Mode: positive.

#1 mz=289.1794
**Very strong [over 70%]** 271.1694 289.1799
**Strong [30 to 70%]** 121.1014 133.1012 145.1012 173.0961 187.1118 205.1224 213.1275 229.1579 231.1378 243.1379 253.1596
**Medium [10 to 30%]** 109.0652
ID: Fragments with one fitting formula: 109.0652 C7H9O+. RT = 7.1 min

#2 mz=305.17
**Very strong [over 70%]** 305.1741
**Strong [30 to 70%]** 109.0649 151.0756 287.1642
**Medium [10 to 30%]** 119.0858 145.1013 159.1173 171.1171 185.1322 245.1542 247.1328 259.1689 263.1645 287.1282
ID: Reads as calcium adduct ion (CaC13H31NO2S+). (p = 0.53). RT = 7.2 min

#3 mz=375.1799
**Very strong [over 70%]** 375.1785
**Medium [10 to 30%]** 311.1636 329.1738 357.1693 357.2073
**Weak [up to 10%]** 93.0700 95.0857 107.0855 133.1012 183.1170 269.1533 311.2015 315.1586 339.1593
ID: Fragments with one fitting formula: 107.0855 C8H11+, 95.0857 C7H11+, 93.0700 C7H9+. RT = 7.1 min

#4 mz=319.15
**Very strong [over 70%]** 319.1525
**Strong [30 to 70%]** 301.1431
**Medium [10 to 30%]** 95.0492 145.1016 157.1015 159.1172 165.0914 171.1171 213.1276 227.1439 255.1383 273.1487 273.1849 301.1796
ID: Fragments with one fitting formula: 165.0914 C10H13O2+, 95.0492 C6H7O+. RT = 6.9 min

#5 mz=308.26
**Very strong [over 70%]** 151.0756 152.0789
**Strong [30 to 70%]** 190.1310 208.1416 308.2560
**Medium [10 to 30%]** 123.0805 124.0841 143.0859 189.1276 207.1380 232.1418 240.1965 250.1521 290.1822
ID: Fragments with one fitting formula: 123.0805 C8H11O+. RT = 7.0 min

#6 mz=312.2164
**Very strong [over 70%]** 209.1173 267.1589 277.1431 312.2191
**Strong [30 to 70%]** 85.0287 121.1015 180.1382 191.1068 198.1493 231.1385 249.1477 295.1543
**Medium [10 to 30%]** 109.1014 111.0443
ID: Fragments with one fitting formula: 111.0443 C6H7O2+, 109.1014 C8H13+, 85.0287 C4H5O2+. RT = 6.7 min

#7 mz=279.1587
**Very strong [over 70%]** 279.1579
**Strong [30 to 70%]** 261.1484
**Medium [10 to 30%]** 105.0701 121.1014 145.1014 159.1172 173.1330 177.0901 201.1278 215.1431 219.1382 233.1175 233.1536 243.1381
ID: Fragments with one fitting formula: 173.1330 C13H17+, 105.0701 C8H9+. RT = 6.9 min

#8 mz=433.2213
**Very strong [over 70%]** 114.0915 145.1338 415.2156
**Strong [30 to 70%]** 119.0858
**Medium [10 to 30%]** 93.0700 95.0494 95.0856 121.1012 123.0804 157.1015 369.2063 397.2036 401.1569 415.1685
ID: Fragments with one fitting formula: 145.1338 C7H17N2O+, 123.0804 C8H11O+, 119.0858 C9H11+, 114.0915 C6H12NO+, 95.0856 C7H11+, 95.0494 C6H7O+, 93.0700 C7H9+. RT = 7.2 min

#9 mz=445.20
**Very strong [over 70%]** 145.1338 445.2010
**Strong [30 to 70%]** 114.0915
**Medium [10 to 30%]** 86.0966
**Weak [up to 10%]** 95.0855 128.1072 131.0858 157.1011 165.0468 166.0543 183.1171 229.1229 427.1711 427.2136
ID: Fragments with one fitting formula: 145.1338 C7H17N2O+, 131.0858 C10H11+, 128.1072 C7H14NO+, 114.0915 C6H12NO+, 86.0966 C5H12N+. RT = 7.3 min

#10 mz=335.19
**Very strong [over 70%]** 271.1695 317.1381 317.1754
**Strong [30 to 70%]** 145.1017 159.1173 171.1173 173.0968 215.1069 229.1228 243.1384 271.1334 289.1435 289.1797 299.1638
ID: Reads as calcium adduct ion (CaC18H31O3+). (p = 0.65). RT = 6.8 min

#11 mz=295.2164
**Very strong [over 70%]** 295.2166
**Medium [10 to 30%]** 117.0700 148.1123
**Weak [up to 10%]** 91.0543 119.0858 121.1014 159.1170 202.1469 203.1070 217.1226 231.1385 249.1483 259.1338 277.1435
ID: The ion at 148.1123 would be the monomer if this is a proton-bound dimer. Fragments with one fitting formula: 148.1123 C10H14N+, 119.0858 C9H11+, 117.0700 C9H9+, 91.0543 C7H7+. RT = 6.7 min

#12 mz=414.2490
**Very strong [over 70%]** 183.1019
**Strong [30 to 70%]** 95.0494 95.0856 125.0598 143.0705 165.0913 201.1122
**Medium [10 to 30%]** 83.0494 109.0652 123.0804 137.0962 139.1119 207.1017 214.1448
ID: Fragments with one fitting formula: 143.0705 C7H11O3+, 139.1119 C9H15O+, 137.0962 C9H13O+, 125.0598 C7H9O2+, 123.0804 C8H11O+, 109.0652 C7H9O+, 95.0856 C7H11+, 95.0494 C6H7O+, 83.0494 C5H7O+. RT = 6.9 min

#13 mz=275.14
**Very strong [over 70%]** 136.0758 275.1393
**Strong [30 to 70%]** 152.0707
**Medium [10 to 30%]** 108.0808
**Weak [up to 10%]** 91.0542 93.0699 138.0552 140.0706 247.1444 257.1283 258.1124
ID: Fragments with one fitting formula: 152.0707 C8H10NO2+, 136.0758 C8H10NO+, 108.0808 C7H10N+, 93.0699 C7H9+. RT = 7.1 min

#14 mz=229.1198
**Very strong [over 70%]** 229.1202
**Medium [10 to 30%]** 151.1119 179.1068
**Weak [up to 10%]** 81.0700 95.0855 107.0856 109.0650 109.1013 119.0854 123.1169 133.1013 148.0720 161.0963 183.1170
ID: Fragments with one fitting formula: 151.1119 C10H15O+, 123.1169 C9H15+, 119.0854 C9H11+, 109.1013 C8H13+, 109.0650 C7H9O+, 107.0856 C8H11+, 95.0855 C7H11+, 81.0700 C6H9+. RT = 7.2 min

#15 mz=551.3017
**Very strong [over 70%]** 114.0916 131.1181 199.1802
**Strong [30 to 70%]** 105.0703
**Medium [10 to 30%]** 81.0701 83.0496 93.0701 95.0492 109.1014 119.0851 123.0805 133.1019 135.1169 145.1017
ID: Fragments with one fitting formula: 135.1169 C10H15+, 131.1181 C6H15N2O+, 123.0805 C8H11O+, 119.0851 C9H11+, 114.0916 C6H12NO+, 109.1014 C8H13+, 105.0703 C8H9+, 95.0492 C6H7O+, 93.0701 C7H9+, 83.0496 C5H7O+, 81.0701 C6H9+. RT = 6.8 min

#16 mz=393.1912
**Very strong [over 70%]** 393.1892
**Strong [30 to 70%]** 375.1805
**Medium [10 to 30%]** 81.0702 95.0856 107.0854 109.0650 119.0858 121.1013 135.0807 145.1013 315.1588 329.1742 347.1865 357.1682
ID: Fragments with one fitting formula: 135.0807 C9H11O+, 119.0858 C9H11+, 109.0650 C7H9O+, 107.0854 C8H11+, 95.0856 C7H11+, 81.0702 C6H9+. RT = 7.4 min

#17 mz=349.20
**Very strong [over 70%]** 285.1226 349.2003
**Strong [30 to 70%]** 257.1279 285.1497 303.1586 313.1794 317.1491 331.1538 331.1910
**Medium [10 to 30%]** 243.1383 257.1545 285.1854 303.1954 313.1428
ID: No annotation. RT = 7.0 min

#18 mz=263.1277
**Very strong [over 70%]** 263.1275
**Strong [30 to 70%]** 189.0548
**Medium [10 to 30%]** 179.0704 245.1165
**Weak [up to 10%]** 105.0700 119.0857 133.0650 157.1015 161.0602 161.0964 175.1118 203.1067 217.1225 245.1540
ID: Fragments with one fitting formula: 119.0857 C9H11+, 105.0700 C8H9+. RT = 7.2 min

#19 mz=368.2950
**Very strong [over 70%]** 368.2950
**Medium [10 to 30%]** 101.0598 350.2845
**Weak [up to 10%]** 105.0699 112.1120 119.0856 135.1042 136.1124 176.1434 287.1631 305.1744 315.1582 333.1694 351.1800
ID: Fragments with one fitting formula: 136.1124 C9H14N+, 119.0856 C9H11+, 112.1120 C7H14N+, 105.0699 C8H9+, 101.0598 C5H9O2+. RT = 7.1 min

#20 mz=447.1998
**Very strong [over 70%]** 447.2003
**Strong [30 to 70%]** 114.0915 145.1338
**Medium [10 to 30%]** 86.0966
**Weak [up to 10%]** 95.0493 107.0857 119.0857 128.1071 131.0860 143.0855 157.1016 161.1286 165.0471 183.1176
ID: Fragments with one fitting formula: 161.1286 C7H17N2O2+, 145.1338 C7H17N2O+, 143.0855 C11H11+, 131.0860 C10H11+, 128.1071 C7H14NO+, 114.0915 C6H12NO+, 95.0493 C6H7O+, 86.0966 C5H12N+. RT = 7.3 min

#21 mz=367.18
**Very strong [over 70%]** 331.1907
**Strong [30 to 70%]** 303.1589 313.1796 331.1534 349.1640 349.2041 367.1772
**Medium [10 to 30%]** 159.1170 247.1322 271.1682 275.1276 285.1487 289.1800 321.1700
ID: Not annotated. RT = 6.9 min

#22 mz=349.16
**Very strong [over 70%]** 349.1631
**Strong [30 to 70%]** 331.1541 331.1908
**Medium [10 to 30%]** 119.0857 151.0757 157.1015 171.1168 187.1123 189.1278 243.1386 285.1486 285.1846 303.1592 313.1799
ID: Fragments with one fitting formula: 171.1168 C13H15+, 151.0757 C9H11O2+, 119.0857 C9H11+. RT = 7.4 min

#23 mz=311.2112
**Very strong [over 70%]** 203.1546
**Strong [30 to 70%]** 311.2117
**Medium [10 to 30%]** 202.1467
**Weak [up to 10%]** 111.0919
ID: Fragments with one fitting formula: 111.0919 C6H11N2+. RT = 7.2 min

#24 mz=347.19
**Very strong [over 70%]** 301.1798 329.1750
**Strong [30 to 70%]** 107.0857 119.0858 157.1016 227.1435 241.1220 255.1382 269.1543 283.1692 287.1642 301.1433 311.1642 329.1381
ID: Fragments with one fitting formula: 119.0858 C9H11+, 107.0857 C8H11+. RT = 6.8 min

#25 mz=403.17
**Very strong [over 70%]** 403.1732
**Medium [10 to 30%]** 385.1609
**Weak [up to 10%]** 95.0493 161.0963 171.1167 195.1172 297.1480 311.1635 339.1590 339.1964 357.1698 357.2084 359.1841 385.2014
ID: Reads as calcium adduct ion (CaC17H33NO5S+). (p = 0.62). RT = 6.7 min

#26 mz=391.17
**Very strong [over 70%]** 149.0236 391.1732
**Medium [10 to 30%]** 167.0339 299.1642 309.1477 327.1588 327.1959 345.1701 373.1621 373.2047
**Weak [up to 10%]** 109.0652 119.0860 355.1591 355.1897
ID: Reads as calcium adduct ion (CaC16H33NO5S+). (p = 0.53). RT = 7.0 min

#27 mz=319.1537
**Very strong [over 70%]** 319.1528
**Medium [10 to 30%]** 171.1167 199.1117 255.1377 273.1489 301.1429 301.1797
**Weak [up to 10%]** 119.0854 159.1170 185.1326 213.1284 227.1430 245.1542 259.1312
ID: Fragments with one fitting formula: 171.1167 C13H15+, 119.0854 C9H11+. RT = 6.7 min

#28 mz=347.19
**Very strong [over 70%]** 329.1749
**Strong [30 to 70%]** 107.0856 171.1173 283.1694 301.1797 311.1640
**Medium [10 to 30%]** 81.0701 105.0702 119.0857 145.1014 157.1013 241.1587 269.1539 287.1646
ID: Reads as calcium adduct ion (CaC16H34NO2Cl+). (p = 0.64). RT = 7.4 min

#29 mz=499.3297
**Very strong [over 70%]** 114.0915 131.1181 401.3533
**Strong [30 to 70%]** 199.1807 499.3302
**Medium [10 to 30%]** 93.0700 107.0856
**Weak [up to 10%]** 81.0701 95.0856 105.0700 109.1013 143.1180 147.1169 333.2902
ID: Fragments with one fitting formula: 147.1169 C11H15+, 143.1180 C7H15N2O+, 131.1181 C6H15N2O+, 114.0915 C6H12NO+, 109.1013 C8H13+, 107.0856 C8H11+, 105.0700 C8H9+, 95.0856 C7H11+, 93.0700 C7H9+, 81.0701 C6H9+. RT = 7.0 min

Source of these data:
Source given for the study: environmental samples
Acquired on: Q Exactive
Material: seawater dissolved organic matter
Latitude and longitude as deposited: 34.85 N, 121.53 W
Extract: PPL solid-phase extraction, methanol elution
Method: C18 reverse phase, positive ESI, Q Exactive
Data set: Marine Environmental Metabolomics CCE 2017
